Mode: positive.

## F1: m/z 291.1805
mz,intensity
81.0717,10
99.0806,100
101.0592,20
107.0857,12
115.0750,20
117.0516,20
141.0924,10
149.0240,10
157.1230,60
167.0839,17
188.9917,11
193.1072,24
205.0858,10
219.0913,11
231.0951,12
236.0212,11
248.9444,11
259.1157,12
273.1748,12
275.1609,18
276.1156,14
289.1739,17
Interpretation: Composition C14H27O6+; not identified further. A better scan would help confirm this. (p = 0.93). Observed at 4.0 min.
Fragment ions: 99.0806 C6H11O+ (C8H16O5 lost) | 101.0592 C5H9O2+ (C9H18O4 lost) | 107.0857 C8H11+ (C6H16O6 lost) | 115.0750 C6H11O2+ (C8H16O4 lost) | 157.1230 C9H17O2+ (C5H10O4 lost) | 193.1072 C8H17O5+ (C6H10O lost)

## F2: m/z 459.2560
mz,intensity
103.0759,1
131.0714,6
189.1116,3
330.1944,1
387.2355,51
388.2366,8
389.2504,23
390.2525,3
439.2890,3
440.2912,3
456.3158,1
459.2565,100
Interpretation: Ion C21H40NaO9+, likely [M+Na]+ of C21H40O9; structure open. This ion alone may not settle the call. (p = 0.80). Observed at 4.3 min.
Fragment ions: 131.0714 C6H11O3+ | 189.1116 C9H17O4+ | 459.2565 C21H40NaO9+ precursor

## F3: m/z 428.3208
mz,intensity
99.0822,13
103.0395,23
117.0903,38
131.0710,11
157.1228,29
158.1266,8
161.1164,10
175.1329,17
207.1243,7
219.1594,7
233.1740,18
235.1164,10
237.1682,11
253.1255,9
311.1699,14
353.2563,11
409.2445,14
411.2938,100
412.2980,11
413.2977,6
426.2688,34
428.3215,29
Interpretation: Tentative composition C20H46NO8+. This ion alone may not settle the call. (p = 0.54). Observed at 3.9 min.
Fragment ions: 103.0395 C4H7O3+ | 117.0903 C6H13O2+ | 131.0710 C6H11O3+ | 157.1228 C9H17O2+ | 161.1164 C8H17O3+ | 219.1594 C11H23O4+ | 233.1740 C12H25O4+ (C8H21NO4 lost) | 235.1164 C10H19O6+ (C10H27NO2 lost) | 237.1682 C11H25O5+ (C9H21NO3 lost) | 411.2938 C20H43O8+ (NH3 lost) | 428.3215 C20H46NO8+ precursor

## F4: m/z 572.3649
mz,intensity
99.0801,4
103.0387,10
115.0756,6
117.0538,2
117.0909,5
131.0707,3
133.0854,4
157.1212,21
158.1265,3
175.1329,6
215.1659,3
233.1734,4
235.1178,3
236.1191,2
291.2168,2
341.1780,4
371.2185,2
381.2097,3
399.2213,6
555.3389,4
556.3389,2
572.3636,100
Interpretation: Precursor loses NH3 to 555.3389. Candidate ion formulas, none certain: C26H54NO12+, score 0.57; C28H56NNaO7P+, score 0.14. If right, neutral C26H50O12, [M+NH4]+. Under C26H54NO12+: assigned ions: 555.3389 C26H51O12+, 399.2213 C17H35O10+, 381.2097 C17H33O9+, 341.1780 C14H29O9+, 291.2168 C15H31O5+, 235.1178 C10H19O6+, 233.1734 C12H25O4+, 157.1212 C9H17O2+, 133.0854 C6H13O3+, 131.0707 C6H11O3+, 117.0909 C6H13O2+, 117.0538 C5H9O3+, 115.0756 C6H11O2+, 103.0387 C4H7O3+, 99.0801 C6H11O+. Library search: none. Observed at 4.4 min.

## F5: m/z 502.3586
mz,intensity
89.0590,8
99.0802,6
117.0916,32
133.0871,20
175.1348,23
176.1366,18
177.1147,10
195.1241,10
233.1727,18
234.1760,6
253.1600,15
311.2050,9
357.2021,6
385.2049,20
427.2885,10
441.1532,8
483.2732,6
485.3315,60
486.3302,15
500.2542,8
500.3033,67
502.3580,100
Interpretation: Precursor loses NH3 to 485.3315. Fragments with one fitting formula: 117.0916 C6H13O2+, 89.0590 C4H9O2+. No confident formula. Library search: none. Observed at 3.8 min.

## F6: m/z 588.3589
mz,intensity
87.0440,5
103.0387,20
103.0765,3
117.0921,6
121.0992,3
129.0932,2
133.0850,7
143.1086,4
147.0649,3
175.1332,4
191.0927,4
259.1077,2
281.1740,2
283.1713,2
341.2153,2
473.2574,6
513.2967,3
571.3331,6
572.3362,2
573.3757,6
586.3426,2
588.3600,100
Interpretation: Precursor loses NH3 to 571.3331. Candidate ion formulas, none certain: C26H54NO13+, score 0.65. If right, neutral C26H50O13, [M+NH4]+. Under C26H54NO13+: assigned ions: 571.3331 C26H51O13+, 473.2574 C20H41O12+, 341.2153 C15H33O8+, 281.1740 C16H25O4+, 191.0927 C8H15O5+, 147.0649 C6H11O4+, 133.0850 C6H13O3+, 117.0921 C6H13O2+, 103.0765 C5H11O2+, 103.0387 C4H7O3+, 87.0440 C4H7O2+. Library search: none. Observed at 3.9 min.

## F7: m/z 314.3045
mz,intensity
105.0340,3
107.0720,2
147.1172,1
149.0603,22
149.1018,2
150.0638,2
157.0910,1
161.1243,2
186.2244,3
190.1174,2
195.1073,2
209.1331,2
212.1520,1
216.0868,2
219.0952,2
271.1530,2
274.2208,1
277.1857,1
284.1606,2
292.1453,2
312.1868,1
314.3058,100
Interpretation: Composition C19H40NO2+; not identified further. A better scan would help confirm this. Observed at 4.9 min.

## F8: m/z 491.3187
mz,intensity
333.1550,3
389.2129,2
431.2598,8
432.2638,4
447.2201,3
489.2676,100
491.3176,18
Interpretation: Tentative composition C23H48NaO9+. This ion alone may not settle the call. Some main peaks are unassigned, so the spectrum may be mixed. Observed at 4.3 min.

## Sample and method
Mass spectrometer: maXis
Run details: run type: blank
Dataset: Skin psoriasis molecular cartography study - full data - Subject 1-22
Keywords: Skin, Psoriasis
